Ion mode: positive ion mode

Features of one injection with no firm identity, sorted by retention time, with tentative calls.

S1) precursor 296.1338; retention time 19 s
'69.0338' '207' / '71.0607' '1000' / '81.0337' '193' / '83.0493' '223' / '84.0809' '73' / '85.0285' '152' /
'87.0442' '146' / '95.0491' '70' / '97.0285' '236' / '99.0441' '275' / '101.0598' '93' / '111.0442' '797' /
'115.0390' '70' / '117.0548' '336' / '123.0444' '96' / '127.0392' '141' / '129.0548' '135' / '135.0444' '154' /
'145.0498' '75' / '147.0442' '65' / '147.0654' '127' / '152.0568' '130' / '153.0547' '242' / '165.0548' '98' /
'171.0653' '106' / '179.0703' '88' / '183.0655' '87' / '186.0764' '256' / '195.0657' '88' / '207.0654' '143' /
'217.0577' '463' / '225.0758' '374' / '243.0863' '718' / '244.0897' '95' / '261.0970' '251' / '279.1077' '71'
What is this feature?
Best ion formula, uncertain: C11H22NO8+. This ion alone may not settle the call.
Peaks:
- 279.1077 = C11H19O8+
- 261.0970 = C11H17O7+
- 243.0863 = C11H15O6+
- 225.0758 = C11H13O5+
- 217.0577 = C8H11NO6+•
- 207.0654 = C11H11O4+
- 195.0657 = C10H11O4+
- 186.0764 = C8H12NO4+
- 183.0655 = C9H11O4+
- 179.0703 = C10H11O3+
- 171.0653 = C8H11O4+
- 165.0548 = C9H9O3+
- 153.0547 = C8H9O3+
- 147.0654 = C6H11O4+
- 147.0442 = C9H7O2+
- 145.0498 = C6H9O4+
- 135.0444 = C8H7O2+
- 129.0548 = C6H9O3+
- 127.0392 = C6H7O3+
- 123.0444 = C7H7O2+
- 117.0548 = C5H9O3+
- 115.0390 = C5H7O3+
- 111.0442 = C6H7O2+
- 101.0598 = C5H9O2+
- 99.0441 = C5H7O2+
- 97.0285 = C5H5O2+
- 95.0491 = C6H7O+
- 87.0442 = C4H7O2+
- 85.0285 = C4H5O2+
- 84.0809 = C5H10N+
- 83.0493 = C5H7O+
- 81.0337 = C5H5O+
- 69.0338 = C4H5O+

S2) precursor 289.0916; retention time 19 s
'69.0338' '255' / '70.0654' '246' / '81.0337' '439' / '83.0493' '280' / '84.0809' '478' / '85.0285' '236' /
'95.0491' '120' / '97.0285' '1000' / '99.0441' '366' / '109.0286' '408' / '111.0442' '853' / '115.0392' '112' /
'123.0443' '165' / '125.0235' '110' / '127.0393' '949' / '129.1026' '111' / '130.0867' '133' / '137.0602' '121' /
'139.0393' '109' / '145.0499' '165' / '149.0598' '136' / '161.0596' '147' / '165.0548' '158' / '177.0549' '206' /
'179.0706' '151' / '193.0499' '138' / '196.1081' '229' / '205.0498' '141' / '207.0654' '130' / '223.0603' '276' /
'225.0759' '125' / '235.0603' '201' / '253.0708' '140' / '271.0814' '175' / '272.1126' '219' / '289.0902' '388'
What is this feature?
Mass differences fit H2O to 271.0814, 3 H2O to 235.0603, C6H10O5 to 127.0393, C6H12O6 to 109.0286. Fragments with one fitting formula: 145.0499 C6H9O4+, 139.0393 C7H7O3+, 137.0602 C8H9O2+, 130.0867 C6H12NO2+, 127.0393 C6H7O3+, 125.0235 C6H5O3+, 123.0443 C7H7O2+, 115.0392 C5H7O3+, 111.0442 C6H7O2+, 109.0286 C6H5O2+, 99.0441 C5H7O2+, 97.0285 C5H5O2+, 95.0491 C6H7O+, 85.0285 C4H5O2+, 84.0809 C5H10N+, 83.0493 C5H7O+, 81.0337 C5H5O+, 70.0654 C4H8N+, 69.0338 C4H5O+. Possible markers: 84.0809 (lysine or pipecolate immonium), 70.0654 (proline immonium). Formula: undetermined. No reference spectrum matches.

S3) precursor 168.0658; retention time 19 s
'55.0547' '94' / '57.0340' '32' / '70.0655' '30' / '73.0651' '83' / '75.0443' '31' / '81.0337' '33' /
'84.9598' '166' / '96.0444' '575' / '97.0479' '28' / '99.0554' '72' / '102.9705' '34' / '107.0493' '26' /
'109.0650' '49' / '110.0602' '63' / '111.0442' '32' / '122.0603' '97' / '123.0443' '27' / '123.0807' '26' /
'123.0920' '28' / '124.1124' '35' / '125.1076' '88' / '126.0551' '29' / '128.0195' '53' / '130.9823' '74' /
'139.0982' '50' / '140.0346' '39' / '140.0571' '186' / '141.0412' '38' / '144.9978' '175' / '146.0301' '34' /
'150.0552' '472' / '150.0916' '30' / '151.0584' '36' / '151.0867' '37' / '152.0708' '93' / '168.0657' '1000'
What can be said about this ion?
Ion C8H10NO3+, likely [M+H]+ of C8H9NO3; structure open.
Peaks:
- 168.0657 = C8H10NO3+ (precursor)
- 150.0552 = C8H8NO2+
- 140.0346 = C6H6NO3+
- 126.0551 = C6H8NO2+
- 123.0443 = C7H7O2+
- 122.0603 = C7H8NO+
- 111.0442 = C6H7O2+
- 110.0602 = C6H8NO+
- 109.0650 = C7H9O+
- 107.0493 = C7H7O+
- 96.0444 = C5H6NO+
- 81.0337 = C5H5O+
- 75.0443 = C3H7O2+
- 70.0655 = C4H8N+
- 57.0340 = C3H5O+
- 55.0547 = C4H7+

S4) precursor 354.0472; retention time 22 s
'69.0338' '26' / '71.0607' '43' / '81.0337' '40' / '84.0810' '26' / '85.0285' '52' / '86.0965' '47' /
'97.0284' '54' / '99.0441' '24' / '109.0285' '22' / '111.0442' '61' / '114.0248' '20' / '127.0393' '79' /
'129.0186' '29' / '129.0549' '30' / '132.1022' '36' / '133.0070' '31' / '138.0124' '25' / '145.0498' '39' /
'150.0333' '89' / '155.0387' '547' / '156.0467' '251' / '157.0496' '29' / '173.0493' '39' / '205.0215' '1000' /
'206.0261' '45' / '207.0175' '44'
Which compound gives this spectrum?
Tentatively Famotidine sulfoxide, NC(N)=Nc1nc(CS(=O)CCC(N)=NS(N)(=O)=O)cs1 (C8H15N7O3S3, [M+H]+). Likely class: Azoles.
Possible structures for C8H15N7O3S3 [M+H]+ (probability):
- Famotidine sulfoxide, NC(N)=Nc1nc(CS(=O)CCC(N)=NS(N)(=O)=O)cs1 (0.69)
- not listed (0.31)
Peaks:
- 205.0215 = C5H9N4OS2+
- 156.0467 = C5H8N4S+•
- 155.0387 = C5H7N4S+
- 150.0333 = C3H8N3O2S+
- 71.0607 = C3H7N2+

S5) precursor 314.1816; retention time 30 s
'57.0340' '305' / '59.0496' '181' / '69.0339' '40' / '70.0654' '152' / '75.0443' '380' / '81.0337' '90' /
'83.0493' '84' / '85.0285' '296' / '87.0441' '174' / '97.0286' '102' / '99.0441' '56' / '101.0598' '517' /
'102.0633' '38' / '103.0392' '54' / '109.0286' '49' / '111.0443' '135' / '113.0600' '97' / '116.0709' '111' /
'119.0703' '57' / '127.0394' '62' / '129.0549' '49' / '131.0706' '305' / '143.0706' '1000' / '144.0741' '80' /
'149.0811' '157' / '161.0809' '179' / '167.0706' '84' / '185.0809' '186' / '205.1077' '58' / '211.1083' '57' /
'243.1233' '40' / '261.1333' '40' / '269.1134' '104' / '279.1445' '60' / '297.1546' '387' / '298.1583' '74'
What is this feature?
Best ion formula, uncertain: C12H28NO8+. A better scan would help confirm this.
Peaks:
- 297.1546 = C12H25O8+
- 279.1445 = C12H23O7+
- 261.1333 = C12H21O6+
- 243.1233 = C12H19O5+
- 205.1077 = C9H17O5+
- 185.0809 = C9H13O4+
- 167.0706 = C9H11O3+
- 161.0809 = C7H13O4+
- 149.0811 = C6H13O4+
- 143.0706 = C7H11O3+
- 131.0706 = C6H11O3+
- 129.0549 = C6H9O3+
- 127.0394 = C6H7O3+
- 119.0703 = C5H11O3+
- 113.0600 = C6H9O2+
- 111.0443 = C6H7O2+
- 109.0286 = C6H5O2+
- 103.0392 = C4H7O3+
- 101.0598 = C5H9O2+
- 99.0441 = C5H7O2+
- 97.0286 = C5H5O2+
- 87.0441 = C4H7O2+
- 85.0285 = C4H5O2+
- 83.0493 = C5H7O+
- 81.0337 = C5H5O+
- 75.0443 = C3H7O2+
- 69.0339 = C4H5O+
- 59.0496 = C3H7O+
- 57.0340 = C3H5O+

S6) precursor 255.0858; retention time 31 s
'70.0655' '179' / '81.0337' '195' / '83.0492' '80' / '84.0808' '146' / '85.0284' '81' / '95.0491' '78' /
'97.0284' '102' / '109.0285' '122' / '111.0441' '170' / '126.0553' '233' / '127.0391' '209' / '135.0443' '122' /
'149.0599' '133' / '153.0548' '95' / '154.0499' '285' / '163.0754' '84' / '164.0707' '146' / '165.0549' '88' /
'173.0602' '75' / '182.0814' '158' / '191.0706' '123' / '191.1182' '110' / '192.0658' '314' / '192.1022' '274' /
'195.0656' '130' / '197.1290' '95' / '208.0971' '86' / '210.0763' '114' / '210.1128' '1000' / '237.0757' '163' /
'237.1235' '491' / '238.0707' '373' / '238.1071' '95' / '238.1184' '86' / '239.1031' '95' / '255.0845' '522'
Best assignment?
Mass differences fit H2O to 237.0757, C2H4O2 to 195.0656, CH2O2 + H2O to 191.0706, C6H10O4 to 109.0285. Fragments with one fitting formula: 153.0548 C8H9O3+, 127.0391 C6H7O3+, 126.0553 C6H8NO2+, 111.0441 C6H7O2+, 109.0285 C6H5O2+, 97.0284 C5H5O2+, 95.0491 C6H7O+, 85.0284 C4H5O2+, 84.0808 C5H10N+, 83.0492 C5H7O+, 81.0337 C5H5O+, 70.0655 C4H8N+. Possible markers: 70.0655 (proline immonium). Formula: undetermined. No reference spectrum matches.

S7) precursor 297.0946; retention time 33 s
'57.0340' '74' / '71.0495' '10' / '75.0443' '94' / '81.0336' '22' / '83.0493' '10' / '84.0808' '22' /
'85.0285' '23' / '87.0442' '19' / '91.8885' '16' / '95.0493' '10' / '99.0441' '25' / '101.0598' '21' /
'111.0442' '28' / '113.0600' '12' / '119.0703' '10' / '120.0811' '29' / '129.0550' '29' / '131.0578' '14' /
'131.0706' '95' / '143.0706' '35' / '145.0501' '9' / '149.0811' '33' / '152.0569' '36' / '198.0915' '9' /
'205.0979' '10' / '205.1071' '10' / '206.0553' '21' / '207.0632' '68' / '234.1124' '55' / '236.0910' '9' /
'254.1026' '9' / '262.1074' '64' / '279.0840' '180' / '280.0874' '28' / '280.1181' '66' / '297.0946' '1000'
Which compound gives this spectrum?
Mass differences fit H2O to 279.0840. Fragments with one fitting formula: 149.0811 C6H13O4+, 145.0501 C6H9O4+, 143.0706 C7H11O3+, 131.0706 C6H11O3+, 129.0550 C6H9O3+, 120.0811 C8H10N+, 119.0703 C5H11O3+, 113.0600 C6H9O2+, 111.0442 C6H7O2+, 101.0598 C5H9O2+, 99.0441 C5H7O2+, 95.0493 C6H7O+, 87.0442 C4H7O2+, 85.0285 C4H5O2+, 84.0808 C5H10N+, 83.0493 C5H7O+, 81.0336 C5H5O+, 75.0443 C3H7O2+, 71.0495 C4H7O+, 57.0340 C3H5O+. Possible markers: 120.0811 (phenylalanine immonium). Formula: undetermined. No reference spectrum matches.

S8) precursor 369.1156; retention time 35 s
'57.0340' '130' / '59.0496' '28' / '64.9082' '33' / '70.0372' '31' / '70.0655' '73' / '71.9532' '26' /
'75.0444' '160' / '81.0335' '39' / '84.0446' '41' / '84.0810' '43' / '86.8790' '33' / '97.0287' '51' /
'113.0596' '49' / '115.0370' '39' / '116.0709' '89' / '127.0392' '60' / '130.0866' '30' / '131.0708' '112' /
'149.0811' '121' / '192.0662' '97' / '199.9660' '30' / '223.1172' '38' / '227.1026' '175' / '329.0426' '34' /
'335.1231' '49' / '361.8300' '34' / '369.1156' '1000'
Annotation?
Fragments with one fitting formula: 149.0811 C6H13O4+, 131.0708 C6H11O3+, 130.0866 C6H12NO2+, 127.0392 C6H7O3+, 116.0709 C5H10NO2+, 113.0596 C6H9O2+, 97.0287 C5H5O2+, 84.0810 C5H10N+, 84.0446 C4H6NO+, 81.0335 C5H5O+, 75.0444 C3H7O2+, 70.0655 C4H8N+, 59.0496 C3H7O+, 57.0340 C3H5O+. Possible markers: 84.0810 (lysine or pipecolate immonium), 84.0446 (glutamate or glutamine fragment), 70.0655 (proline immonium). Formula: undetermined. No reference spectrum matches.

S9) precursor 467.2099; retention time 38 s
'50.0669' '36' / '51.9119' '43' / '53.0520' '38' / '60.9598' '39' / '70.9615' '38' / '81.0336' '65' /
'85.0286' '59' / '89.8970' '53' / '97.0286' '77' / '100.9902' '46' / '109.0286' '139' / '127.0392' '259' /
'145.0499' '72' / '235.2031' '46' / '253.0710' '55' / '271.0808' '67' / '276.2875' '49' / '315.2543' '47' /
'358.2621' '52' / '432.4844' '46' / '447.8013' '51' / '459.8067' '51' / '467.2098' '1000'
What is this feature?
Fragments with one fitting formula: 145.0499 C6H9O4+, 127.0392 C6H7O3+, 109.0286 C6H5O2+, 97.0286 C5H5O2+, 85.0286 C4H5O2+, 81.0336 C5H5O+. Formula candidates: C24H35O7S+ (score 0.12, explains 53%). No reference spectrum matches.

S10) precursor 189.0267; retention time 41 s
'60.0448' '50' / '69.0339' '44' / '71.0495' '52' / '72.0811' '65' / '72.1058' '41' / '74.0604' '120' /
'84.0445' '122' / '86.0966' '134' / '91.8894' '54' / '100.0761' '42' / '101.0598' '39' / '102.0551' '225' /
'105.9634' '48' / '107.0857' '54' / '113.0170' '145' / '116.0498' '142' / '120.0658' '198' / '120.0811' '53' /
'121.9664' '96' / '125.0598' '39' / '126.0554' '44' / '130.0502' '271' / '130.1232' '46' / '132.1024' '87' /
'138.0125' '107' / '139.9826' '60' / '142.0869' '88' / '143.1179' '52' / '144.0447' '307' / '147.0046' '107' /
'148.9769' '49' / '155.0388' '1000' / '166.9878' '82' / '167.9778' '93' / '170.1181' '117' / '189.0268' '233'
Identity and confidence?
Mass differences fit H2S to 155.0388. Formula: undetermined. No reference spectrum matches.

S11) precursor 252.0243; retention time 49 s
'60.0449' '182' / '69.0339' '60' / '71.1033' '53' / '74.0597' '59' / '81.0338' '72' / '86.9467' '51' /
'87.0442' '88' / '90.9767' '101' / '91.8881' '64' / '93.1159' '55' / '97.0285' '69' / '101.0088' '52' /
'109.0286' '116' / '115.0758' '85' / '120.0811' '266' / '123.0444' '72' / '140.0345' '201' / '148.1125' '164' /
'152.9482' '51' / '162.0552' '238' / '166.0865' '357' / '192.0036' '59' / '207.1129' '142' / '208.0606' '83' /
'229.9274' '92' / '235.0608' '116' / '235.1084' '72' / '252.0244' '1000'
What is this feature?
Mass differences fit C2H4O2 to 192.0036. Fragments with one fitting formula: 97.0285 C5H5O2+. Formula: undetermined. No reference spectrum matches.

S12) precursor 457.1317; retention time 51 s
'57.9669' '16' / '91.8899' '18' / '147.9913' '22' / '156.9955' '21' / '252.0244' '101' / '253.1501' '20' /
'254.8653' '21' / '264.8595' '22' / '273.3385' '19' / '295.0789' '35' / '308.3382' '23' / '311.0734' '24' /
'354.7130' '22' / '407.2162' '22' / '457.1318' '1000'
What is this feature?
Best ion formula, uncertain: C18H26NaO12+.

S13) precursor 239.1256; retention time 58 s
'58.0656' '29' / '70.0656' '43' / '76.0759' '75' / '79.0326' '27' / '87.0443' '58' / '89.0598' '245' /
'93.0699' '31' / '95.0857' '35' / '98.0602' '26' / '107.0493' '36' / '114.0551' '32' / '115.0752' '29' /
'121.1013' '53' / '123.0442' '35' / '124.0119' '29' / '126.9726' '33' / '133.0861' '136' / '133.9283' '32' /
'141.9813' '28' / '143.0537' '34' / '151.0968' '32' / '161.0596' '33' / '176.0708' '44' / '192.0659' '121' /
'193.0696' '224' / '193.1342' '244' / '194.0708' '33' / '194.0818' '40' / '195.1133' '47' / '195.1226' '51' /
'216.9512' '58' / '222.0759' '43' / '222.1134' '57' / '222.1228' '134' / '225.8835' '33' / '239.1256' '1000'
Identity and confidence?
Fragments with one fitting formula: 151.0968 C6H15O4+, 133.0861 C6H13O3+, 115.0752 C6H11O2+, 95.0857 C7H11+, 89.0598 C4H9O2+, 87.0443 C4H7O2+, 76.0759 C3H10NO+, 70.0656 C4H8N+, 58.0656 C3H8N+. Possible markers: 133.0861 (polyethylene glycol unit), 89.0598 (polyethylene glycol unit), 70.0656 (proline immonium). Formula: undetermined. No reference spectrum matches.

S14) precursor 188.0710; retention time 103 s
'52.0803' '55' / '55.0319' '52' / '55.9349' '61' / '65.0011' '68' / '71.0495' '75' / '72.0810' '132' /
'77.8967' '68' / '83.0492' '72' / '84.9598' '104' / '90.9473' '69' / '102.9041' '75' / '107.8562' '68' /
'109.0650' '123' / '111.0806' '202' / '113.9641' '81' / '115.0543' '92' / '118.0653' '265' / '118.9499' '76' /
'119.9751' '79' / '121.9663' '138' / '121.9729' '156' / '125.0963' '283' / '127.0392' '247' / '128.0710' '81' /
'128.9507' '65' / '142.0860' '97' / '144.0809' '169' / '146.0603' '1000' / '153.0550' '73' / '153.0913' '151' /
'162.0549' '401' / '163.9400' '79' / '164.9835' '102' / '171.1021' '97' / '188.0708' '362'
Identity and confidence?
Best ion formula, uncertain: C11H10NO2+.
Peaks:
- 188.0708 = C11H10NO2+ (precursor)
- 162.0549 = C9H8NO2+
- 146.0603 = C9H8NO+
- 144.0809 = C10H10N+
- 118.0653 = C8H8N+
- 115.0543 = C9H7+
- 83.0492 = C5H7O+

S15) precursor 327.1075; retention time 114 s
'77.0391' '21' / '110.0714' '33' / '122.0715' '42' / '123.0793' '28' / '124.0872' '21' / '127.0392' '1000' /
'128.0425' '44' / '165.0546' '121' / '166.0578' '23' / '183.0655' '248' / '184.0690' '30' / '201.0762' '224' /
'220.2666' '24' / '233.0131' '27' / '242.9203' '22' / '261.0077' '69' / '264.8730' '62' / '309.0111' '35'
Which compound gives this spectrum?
Mass differences fit C6H10O5 to 165.0546. Fragments with one fitting formula: 127.0392 C6H7O3+. Formula: undetermined. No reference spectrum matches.

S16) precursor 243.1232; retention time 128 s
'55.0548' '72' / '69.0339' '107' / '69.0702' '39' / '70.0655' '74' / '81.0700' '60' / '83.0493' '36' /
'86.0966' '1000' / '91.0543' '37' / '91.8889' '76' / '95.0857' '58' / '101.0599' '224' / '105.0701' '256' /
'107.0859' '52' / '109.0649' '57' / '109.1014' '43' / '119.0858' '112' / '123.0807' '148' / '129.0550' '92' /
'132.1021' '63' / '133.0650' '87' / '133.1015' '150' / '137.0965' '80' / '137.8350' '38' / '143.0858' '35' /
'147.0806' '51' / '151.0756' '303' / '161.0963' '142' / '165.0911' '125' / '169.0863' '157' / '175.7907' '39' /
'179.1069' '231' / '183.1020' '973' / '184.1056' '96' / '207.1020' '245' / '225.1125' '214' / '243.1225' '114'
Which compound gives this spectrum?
Mass differences fit H2O to 225.1125, 2 H2O to 207.1020, C2H4O2 to 183.1020, CH2O2 + H2O to 179.1069. Fragments with one fitting formula: 169.0863 C9H13O3+, 137.0965 C9H13O+, 133.1015 C10H13+, 132.1021 C6H14NO2+, 129.0550 C6H9O3+, 123.0807 C8H11O+, 119.0858 C9H11+, 109.0649 C7H9O+, 107.0859 C8H11+, 105.0701 C8H9+, 101.0599 C5H9O2+, 95.0857 C7H11+, 86.0966 C5H12N+, 81.0700 C6H9+, 70.0655 C4H8N+, 69.0339 C4H5O+, 55.0548 C4H7+. Possible markers: 86.0966 (leucine or isoleucine immonium). Formula: undetermined. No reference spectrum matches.
